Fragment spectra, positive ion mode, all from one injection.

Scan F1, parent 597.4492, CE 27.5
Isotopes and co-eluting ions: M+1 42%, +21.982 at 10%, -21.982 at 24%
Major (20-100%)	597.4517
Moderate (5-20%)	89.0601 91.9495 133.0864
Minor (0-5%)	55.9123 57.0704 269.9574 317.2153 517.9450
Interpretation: By mass alone: 89.0601 C4H9O2+, 57.0704 C4H9+. Observed at 5.8 min.

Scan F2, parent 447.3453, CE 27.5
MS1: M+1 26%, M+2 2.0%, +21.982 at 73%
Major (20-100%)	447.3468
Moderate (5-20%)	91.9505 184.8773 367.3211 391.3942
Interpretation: Tentative composition C26H48NaO4+. Observed at 6.5 min.

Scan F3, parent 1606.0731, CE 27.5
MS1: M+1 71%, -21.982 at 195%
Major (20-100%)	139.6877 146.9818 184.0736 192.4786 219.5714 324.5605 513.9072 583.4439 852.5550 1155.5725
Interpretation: Tentative composition C90H156N2NaO16P2+. This ion alone may not settle the call. Some main peaks are unassigned, so the spectrum may be mixed. Observed at 7.4 min.

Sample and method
Organism or sample type: Mus musculus
Acquired on: Thermo Q Exactive Orbitrap
Study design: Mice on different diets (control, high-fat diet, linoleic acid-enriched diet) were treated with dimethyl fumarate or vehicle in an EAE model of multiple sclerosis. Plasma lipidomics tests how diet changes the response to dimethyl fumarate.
Treatment: vehicle
Medium: high-fat diet
Material: blood plasma
Sample metadata: chromatography: Reversed phase; Thermo Acclaim C30 (150 x 2.1mm,3um); sample source: Plasma
Title: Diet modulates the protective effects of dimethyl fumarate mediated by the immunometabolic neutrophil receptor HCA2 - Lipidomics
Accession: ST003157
